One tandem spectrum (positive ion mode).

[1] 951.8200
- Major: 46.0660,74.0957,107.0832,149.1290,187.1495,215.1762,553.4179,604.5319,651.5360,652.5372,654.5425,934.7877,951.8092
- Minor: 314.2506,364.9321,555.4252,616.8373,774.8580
Small ions: 74.0957 C4H12N+, 46.0660 C2H8N+. No formula scored well. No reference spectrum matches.

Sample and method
Source: Homo sapiens
MS platform: 6545 Q-TOF LC/MS
Project: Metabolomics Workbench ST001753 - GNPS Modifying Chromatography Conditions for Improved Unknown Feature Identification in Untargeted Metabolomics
Keywords: GNPS
MassIVE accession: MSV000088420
